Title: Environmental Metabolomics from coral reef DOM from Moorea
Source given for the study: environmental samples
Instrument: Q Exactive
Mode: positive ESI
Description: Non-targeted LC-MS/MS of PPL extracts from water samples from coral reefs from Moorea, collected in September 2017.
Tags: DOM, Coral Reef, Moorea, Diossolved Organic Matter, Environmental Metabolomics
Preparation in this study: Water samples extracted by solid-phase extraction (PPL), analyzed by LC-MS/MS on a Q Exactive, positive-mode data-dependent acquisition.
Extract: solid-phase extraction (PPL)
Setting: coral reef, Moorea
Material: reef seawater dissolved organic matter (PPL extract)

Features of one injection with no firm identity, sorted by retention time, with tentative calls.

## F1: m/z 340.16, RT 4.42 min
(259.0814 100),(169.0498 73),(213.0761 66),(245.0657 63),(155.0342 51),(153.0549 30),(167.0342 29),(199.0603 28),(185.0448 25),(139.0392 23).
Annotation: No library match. No confident formula. By mass alone: 155.0342 C7H7O4+, 139.0392 C7H7O3+.

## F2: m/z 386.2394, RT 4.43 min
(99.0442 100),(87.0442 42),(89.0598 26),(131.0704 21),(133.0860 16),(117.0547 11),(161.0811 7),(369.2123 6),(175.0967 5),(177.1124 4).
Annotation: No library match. No confident formula. By mass alone: 161.0811 C7H13O4+, 133.0860 C6H13O3+, 131.0704 C6H11O3+, 117.0547 C5H9O3+, 99.0442 C5H7O2+, 89.0598 C4H9O2+, 87.0442 C4H7O2+. Often a marker: 133.0860 (polyethylene glycol unit), 89.0598 (polyethylene glycol unit); isomers are possible.

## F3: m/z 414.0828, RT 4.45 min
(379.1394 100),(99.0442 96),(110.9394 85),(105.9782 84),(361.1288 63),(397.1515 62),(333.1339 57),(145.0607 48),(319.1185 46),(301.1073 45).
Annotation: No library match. No confident formula. By mass alone: 145.0607 C5H9N2O3+, 99.0442 C5H7O2+.

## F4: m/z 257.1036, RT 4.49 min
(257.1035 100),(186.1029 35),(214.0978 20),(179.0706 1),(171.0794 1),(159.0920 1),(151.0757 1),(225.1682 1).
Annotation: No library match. No confident formula.

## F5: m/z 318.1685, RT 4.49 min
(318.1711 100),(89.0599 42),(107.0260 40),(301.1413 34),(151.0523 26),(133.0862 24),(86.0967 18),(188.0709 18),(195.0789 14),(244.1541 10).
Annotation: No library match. No confident formula. By mass alone: 133.0862 C6H13O3+, 89.0599 C4H9O2+, 86.0967 C5H12N+. Often a marker: 133.0862 (polyethylene glycol unit), 89.0599 (polyethylene glycol unit), 86.0967 (leucine or isoleucine immonium); isomers are possible.

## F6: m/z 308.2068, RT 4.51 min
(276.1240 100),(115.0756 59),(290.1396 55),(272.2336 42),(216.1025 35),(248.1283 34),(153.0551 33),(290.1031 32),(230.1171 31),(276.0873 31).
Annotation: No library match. No confident formula. By mass alone: 115.0756 C6H11O2+.

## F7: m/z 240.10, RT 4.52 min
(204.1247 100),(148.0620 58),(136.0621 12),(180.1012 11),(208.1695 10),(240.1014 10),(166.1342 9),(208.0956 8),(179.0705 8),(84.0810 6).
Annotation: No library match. No confident formula. By mass alone: 148.0620 C6H6N5+, 136.0621 C5H6N5+, 84.0810 C5H10N+.

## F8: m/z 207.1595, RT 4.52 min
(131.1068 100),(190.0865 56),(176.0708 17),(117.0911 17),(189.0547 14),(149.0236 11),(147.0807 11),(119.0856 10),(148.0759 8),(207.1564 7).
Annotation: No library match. No confident formula. By mass alone: 131.1068 C7H15O2+, 117.0911 C6H13O2+.
